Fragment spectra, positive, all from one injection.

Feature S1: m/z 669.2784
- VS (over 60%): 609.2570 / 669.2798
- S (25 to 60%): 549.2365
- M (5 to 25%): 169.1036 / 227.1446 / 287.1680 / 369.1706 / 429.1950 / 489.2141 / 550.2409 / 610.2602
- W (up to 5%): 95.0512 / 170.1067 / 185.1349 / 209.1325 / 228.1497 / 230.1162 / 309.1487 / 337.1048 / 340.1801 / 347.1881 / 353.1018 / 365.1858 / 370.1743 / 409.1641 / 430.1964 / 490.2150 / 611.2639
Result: Best ion formula, uncertain: C30H46NaO15+. It comes off at 319 s.
Peak formulas, by exact mass: 95.0512 = C6H7O+ | 169.1036 = C13H13+ | 185.1349 = C14H17+ | 227.1446 = C16H19O+ | 287.1680 = C18H23O3+ | 369.1706 = C20H26NaO5+ | 429.1950 = C17H33O12+ | 489.2141 = C24H34NaO9+ | 669.2798 = precursor

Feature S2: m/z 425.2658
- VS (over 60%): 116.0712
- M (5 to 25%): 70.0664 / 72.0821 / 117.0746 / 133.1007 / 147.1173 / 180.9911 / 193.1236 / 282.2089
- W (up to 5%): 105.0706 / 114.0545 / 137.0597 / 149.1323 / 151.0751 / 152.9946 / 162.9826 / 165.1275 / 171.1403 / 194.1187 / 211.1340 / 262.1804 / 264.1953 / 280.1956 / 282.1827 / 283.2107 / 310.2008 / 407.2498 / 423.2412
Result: By mass alone: 116.0712 C5H10NO2+, 72.0821 C4H10N+, 70.0664 C4H8N+. Possible markers: 70.0664 (proline immonium). It comes off at 330 s.

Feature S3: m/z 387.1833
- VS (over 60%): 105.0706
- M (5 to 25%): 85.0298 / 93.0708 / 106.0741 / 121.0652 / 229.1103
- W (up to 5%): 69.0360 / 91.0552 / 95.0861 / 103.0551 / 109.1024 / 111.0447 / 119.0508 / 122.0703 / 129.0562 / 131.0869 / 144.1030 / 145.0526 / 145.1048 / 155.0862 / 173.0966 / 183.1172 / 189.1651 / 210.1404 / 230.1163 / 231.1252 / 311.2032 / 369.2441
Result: Ion C22H27O6+, likely [M+H]+ of C22H26O6; structure open. It comes off at 322 s.
Ranked candidates for C22H26O6 [M+H]+: 0.51 Cc1ccc(C2OC3COC(c4ccc(C)cc4)OC3C(C(O)CO)O2)cc1 | 0.05 Cc1ccc(C2OCC(C3OC(c4ccc(C)cc4)OC3C(O)CO)O2)cc1 | 0.04 Cc1ccc(C2OCC(C(O)C(O)C3COC(c4ccc(C)cc4)O3)O2)cc1 | 0.40 not listed
Peak formulas, by exact mass: 85.0298 = C4H5O2+ | 93.0708 = C7H9+ | 105.0706 = C8H9+ | 121.0652 = C8H9O+ | 229.1103 = C11H17O5+

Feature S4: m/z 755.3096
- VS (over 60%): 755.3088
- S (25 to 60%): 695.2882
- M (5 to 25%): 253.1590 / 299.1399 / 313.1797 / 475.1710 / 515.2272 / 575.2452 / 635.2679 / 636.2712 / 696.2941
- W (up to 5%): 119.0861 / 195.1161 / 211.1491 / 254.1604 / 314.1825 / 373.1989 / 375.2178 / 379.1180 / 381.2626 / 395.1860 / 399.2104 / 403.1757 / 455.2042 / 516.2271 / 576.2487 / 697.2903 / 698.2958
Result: Precursor loses C2H4O2 to 695.2882, C6H12O6 to 575.2452. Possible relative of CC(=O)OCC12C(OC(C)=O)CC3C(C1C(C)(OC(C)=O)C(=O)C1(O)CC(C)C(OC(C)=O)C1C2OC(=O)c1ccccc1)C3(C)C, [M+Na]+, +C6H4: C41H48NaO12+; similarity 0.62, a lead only. It comes off at 335 s.

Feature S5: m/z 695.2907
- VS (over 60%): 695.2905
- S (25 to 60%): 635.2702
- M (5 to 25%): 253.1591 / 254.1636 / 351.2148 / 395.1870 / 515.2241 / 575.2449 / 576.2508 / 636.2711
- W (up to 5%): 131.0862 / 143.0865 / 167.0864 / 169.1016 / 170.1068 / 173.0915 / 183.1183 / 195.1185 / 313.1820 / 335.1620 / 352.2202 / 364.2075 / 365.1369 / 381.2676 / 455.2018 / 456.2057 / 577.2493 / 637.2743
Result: Ion C32H48NaO15+, likely [M+Na]+ of C32H48O15; structure open. This scan alone may not settle the call. It comes off at 331 s.
Peak formulas, by exact mass: 131.0862 = C10H11+ | 167.0864 = C13H11+ | 169.1016 = C13H13+ | 195.1185 = C15H15+ | 381.2676 = C22H37O5+ | 455.2018 = C24H32NaO7+ | 515.2241 = C26H36NaO9+ | 635.2702 = C30H44NaO13+ | 695.2905 = precursor

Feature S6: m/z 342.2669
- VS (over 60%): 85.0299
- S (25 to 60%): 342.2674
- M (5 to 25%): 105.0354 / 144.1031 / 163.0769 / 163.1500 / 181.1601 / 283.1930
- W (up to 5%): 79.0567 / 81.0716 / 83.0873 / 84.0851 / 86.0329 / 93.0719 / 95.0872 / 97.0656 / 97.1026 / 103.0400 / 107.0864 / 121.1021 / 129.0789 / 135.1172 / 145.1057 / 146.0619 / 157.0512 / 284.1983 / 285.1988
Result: Tentatively the lipid CAR 12:1 (C19H36NO4, [M]+). It comes off at 320 s.
Peak formulas, by exact mass: 85.0299 = C4H5O2+ | 105.0354 = C7H5O+ | 121.1021 = C9H13+ | 144.1031 = C7H14NO2+ | 163.0769 = C10H11O2+ | 163.1500 = C12H19+ | 181.1601 = C12H21O+ | 283.1930 = C16H27O4+ | 342.2674 = precursor

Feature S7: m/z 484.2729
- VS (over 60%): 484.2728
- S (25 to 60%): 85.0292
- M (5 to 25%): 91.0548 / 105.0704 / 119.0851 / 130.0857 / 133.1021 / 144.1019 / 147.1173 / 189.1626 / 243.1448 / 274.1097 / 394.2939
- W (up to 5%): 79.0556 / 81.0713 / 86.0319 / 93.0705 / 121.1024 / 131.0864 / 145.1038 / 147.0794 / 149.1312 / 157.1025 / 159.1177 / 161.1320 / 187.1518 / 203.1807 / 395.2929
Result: Best ion formula, uncertain: C21H42NO11+. This spectrum alone may not be enough to confirm it. It comes off at 336 s.
Peak formulas, by exact mass: 79.0556 = C6H7+ | 81.0713 = C6H9+ | 85.0292 = C4H5O2+ | 91.0548 = C7H7+ | 93.0705 = C7H9+ | 105.0704 = C8H9+ | 119.0851 = C9H11+ | 121.1024 = C9H13+ | 133.1021 = C10H13+ | 147.0794 = C10H11O+ | 147.1173 = C11H15+ | 157.1025 = C12H13+ | 159.1177 = C12H15+ | 161.1320 = C12H17+ | 189.1626 = C14H21+ | 203.1807 = C15H23+ | 484.2728 = precursor

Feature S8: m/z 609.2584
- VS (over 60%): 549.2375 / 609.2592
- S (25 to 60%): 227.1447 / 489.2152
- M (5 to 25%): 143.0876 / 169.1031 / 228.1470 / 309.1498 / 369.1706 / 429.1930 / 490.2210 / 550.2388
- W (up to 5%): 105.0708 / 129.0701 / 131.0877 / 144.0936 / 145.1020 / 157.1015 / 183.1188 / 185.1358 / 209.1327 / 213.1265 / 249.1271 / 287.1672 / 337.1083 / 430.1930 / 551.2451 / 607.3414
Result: Ion C28H42NaO13+, likely [M+Na]+ of C28H42O13; structure open. This scan alone may not settle the call. It comes off at 317 s.
Peak formulas, by exact mass: 143.0876 = C11H11+ | 157.1015 = C12H13+ | 169.1031 = C13H13+ | 183.1188 = C14H15+ | 227.1447 = C16H19O+ | 287.1672 = C18H23O3+ | 369.1706 = C20H26NaO5+ | 429.1930 = C22H30NaO7+ | 609.2592 = precursor

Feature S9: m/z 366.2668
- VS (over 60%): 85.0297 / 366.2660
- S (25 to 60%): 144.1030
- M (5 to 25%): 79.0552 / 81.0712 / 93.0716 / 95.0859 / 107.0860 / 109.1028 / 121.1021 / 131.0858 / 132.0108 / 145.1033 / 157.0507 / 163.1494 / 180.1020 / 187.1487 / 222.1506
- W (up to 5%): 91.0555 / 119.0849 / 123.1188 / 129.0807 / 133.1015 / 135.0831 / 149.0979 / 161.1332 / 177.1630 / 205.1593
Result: Tentatively the lipid CAR 14:3 (C21H35NO4, [M+H]+). It comes off at 324 s.
Peak formulas, by exact mass: 79.0552 = C6H7+ | 81.0712 = C6H9+ | 85.0297 = C4H5O2+ | 91.0555 = C7H7+ | 93.0716 = C7H9+ | 95.0859 = C7H11+ | 107.0860 = C8H11+ | 109.1028 = C8H13+ | 121.1021 = C9H13+ | 131.0858 = C10H11+ | 144.1030 = C7H14NO2+ | 145.1033 = C11H13+ | 157.0507 = C7H9O4+ | 161.1332 = C12H17+ | 163.1494 = C12H19+ | 180.1020 = C10H14NO2+ | 187.1487 = C14H19+ | 205.1593 = C14H21O+ | 222.1506 = C13H20NO2+ | 366.2660 = precursor

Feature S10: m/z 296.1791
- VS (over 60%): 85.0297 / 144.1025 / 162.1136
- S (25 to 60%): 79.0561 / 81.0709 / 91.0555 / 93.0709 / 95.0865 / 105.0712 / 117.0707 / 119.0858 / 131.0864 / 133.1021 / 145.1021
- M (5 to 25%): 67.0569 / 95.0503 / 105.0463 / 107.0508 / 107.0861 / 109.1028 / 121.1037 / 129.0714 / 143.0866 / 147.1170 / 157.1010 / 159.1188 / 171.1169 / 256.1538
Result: By mass alone: 145.1021 C11H13+, 143.0866 C11H11+, 133.1021 C10H13+, 131.0864 C10H11+, 117.0707 C9H9+, 109.1028 C8H13+, 95.0865 C7H11+, 93.0709 C7H9+, 85.0297 C4H5O2+, 81.0709 C6H9+, 79.0561 C6H7+. It comes off at 325 s.

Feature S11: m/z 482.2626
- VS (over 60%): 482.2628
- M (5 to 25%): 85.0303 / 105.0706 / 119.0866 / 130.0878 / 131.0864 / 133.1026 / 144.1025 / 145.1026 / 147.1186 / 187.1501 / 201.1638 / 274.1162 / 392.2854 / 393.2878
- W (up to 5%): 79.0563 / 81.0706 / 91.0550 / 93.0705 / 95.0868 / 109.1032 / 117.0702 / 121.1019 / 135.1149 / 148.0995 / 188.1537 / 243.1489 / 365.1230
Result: Best ion formula, uncertain: C21H40NO11+. This spectrum alone may not be enough to confirm it. It comes off at 317 s.
Peak formulas, by exact mass: 79.0563 = C6H7+ | 81.0706 = C6H9+ | 85.0303 = C4H5O2+ | 91.0550 = C7H7+ | 93.0705 = C7H9+ | 95.0868 = C7H11+ | 105.0706 = C8H9+ | 109.1032 = C8H13+ | 117.0702 = C9H9+ | 119.0866 = C9H11+ | 121.1019 = C9H13+ | 131.0864 = C10H11+ | 133.1026 = C10H13+ | 145.1026 = C11H13+ | 147.1186 = C11H15+ | 187.1501 = C14H19+ | 201.1638 = C15H21+ | 274.1162 = C8H20NO9+ | 482.2628 = precursor

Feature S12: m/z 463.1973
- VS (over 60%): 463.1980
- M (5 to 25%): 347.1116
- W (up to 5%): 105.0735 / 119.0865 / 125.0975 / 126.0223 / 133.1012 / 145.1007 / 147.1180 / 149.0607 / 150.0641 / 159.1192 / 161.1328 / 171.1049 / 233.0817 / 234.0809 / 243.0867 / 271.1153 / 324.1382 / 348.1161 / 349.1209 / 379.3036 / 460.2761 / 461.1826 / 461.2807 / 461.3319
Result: Ion C22H32NaO9+, likely [M+Na]+ of C22H32O9; structure open. It comes off at 322 s.
Peak formulas, by exact mass: 147.1180 = C11H15+ | 149.0607 = C9H9O2+ | 347.1116 = C16H20NaO7+ | 463.1980 = precursor

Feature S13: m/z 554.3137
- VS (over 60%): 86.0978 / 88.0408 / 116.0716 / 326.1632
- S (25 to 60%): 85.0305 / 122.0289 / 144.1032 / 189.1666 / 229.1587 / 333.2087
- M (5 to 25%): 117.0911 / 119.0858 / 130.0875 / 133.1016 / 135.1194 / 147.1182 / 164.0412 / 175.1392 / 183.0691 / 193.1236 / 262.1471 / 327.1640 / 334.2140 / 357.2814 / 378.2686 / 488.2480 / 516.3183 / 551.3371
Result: By mass alone: 116.0716 C5H10NO2+, 88.0408 C3H6NO2+, 86.0978 C5H12N+, 85.0305 C4H5O2+. Possible markers: 86.0978 (leucine or isoleucine immonium). It comes off at 317 s.

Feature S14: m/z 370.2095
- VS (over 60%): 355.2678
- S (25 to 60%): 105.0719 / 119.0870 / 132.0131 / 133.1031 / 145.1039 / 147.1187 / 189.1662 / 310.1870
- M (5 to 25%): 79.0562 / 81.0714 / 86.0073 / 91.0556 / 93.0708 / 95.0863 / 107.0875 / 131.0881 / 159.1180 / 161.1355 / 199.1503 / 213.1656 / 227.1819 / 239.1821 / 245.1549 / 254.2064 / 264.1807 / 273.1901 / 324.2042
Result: Ion C19H32NO4S+, likely [M+H]+ of C19H31NO4S; structure open. This scan alone may not settle the call. It comes off at 313 s.
Peak formulas, by exact mass: 79.0562 = C6H7+ | 81.0714 = C6H9+ | 86.0073 = C3H4NS+ | 91.0556 = C7H7+ | 93.0708 = C7H9+ | 95.0863 = C7H11+ | 107.0875 = C8H11+ | 119.0870 = C9H11+ | 131.0881 = C7H15S+ | 132.0131 = C4H6NO2S+ | 133.1031 = C10H13+ | 145.1039 = C8H17S+ | 147.1187 = C11H15+ | 159.1180 = C12H15+ | 161.1355 = C9H21S+ | 245.1549 = C16H21O2+ | 264.1807 = C16H26NS+ | 273.1901 = C15H29O2S+ | 310.1870 = C17H28NO2S+

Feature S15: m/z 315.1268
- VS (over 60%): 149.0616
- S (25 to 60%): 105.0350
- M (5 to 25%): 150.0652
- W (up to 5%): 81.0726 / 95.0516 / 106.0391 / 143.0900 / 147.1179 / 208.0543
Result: Likely Diethylene glycol dibenzoate, O=C(OCCOCCOC(=O)c1ccccc1)c1ccccc1 or a close isomer (C18H18O5, [M+H]+). It comes off at 313 s.
Ranked candidates for C18H18O5 [M+H]+: 0.48 Diethylene glycol dibenzoate, O=C(OCCOCCOC(=O)c1ccccc1)c1ccccc1 | 0.52 not listed
Peak formulas, by exact mass: 105.0350 = C7H5O+ | 149.0616 = C9H9O2+

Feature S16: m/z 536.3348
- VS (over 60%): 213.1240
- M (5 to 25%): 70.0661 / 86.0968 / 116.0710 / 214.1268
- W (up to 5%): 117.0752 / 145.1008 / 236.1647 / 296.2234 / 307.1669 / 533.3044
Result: Best ion formula, uncertain: C28H46N3O7+. It comes off at 332 s.
Peak formulas, by exact mass: 70.0661 = C4H8N+ | 86.0968 = C5H12N+ | 116.0710 = C5H10NO2+ | 213.1240 = C10H17N2O3+

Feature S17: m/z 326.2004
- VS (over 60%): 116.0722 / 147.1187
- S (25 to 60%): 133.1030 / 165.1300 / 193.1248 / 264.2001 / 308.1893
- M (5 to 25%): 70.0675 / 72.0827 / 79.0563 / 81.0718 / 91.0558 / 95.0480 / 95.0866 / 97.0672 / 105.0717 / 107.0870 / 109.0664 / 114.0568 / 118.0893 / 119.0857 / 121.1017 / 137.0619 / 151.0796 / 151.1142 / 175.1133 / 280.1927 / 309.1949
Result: Ion C17H28NO5+, likely [M+H]+ of C17H27NO5; structure open. Likely class: Carboxylic acids and derivatives. This scan alone may not settle the call. It comes off at 314 s.
Peak formulas, by exact mass: 72.0827 = C4H10N+ | 79.0563 = C6H7+ | 81.0718 = C6H9+ | 91.0558 = C7H7+ | 95.0480 = C6H7O+ | 95.0866 = C7H11+ | 105.0717 = C8H9+ | 107.0870 = C8H11+ | 109.0664 = C7H9O+ | 114.0568 = C5H8NO2+ | 116.0722 = C5H10NO2+ | 119.0857 = C9H11+ | 121.1017 = C9H13+ | 133.1030 = C10H13+ | 137.0619 = C8H9O2+ | 147.1187 = C11H15+ | 175.1133 = C12H15O+ | 193.1248 = C12H17O2+ | 280.1927 = C16H26NO3+ | 308.1893 = C17H26NO4+

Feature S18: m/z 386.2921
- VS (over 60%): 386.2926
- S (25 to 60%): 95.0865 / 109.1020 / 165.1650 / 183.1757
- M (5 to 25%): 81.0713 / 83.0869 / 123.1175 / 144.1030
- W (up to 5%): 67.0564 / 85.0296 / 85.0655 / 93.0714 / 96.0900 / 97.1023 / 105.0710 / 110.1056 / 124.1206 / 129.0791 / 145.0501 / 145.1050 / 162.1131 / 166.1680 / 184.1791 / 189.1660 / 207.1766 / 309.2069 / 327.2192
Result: Ion C21H40NO5+, likely [M+H]+ of C21H39NO5; structure open. It comes off at 326 s.
Peak formulas, by exact mass: 81.0713 = C6H9+ | 83.0869 = C6H11+ | 85.0296 = C4H5O2+ | 95.0865 = C7H11+ | 97.1023 = C7H13+ | 109.1020 = C8H13+ | 123.1175 = C9H15+ | 144.1030 = C7H14NO2+ | 145.0501 = C6H9O4+ | 165.1650 = C12H21+ | 183.1757 = C12H23O+ | 327.2192 = C18H31O5+ | 386.2926 = precursor

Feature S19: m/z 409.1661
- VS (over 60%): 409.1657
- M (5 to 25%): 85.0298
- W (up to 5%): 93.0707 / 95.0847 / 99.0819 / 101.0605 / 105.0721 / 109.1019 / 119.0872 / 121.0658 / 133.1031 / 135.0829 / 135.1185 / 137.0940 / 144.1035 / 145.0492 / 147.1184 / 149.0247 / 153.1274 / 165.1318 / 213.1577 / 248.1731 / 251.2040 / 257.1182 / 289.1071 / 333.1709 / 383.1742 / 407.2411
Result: Best ion formula, uncertain: C22H26NaO6+. This scan alone may not settle the call. It comes off at 321 s.
Ranked candidates for C22H26O6 [M+Na]+: 0.12 Cc1cccc(C2OC3COC(c4cccc(C)c4)OC3C(C(O)CO)O2)c1 | 0.88 not listed
Peak formulas, by exact mass: 85.0298 = C4H5O2+ | 93.0707 = C7H9+ | 99.0819 = C6H11O+ | 101.0605 = C5H9O2+ | 105.0721 = C8H9+ | 109.1019 = C8H13+ | 119.0872 = C9H11+ | 121.0658 = C8H9O+ | 133.1031 = C10H13+ | 135.1185 = C10H15+ | 137.0940 = C7H14NaO+ | 147.1184 = C11H15+ | 149.0247 = C8H5O3+ | 153.1274 = C10H17O+ | 409.1657 = precursor

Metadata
Organism: Homo sapiens
MS platform: maXis
Study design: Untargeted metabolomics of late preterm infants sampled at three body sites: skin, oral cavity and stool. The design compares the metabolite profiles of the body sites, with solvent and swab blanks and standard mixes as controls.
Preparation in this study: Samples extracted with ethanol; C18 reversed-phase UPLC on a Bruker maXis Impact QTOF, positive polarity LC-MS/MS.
Clinical group: healthy late preterm infant
Method: C18 RP-UPLC maXis Impact positive mode
Material: feces
Repository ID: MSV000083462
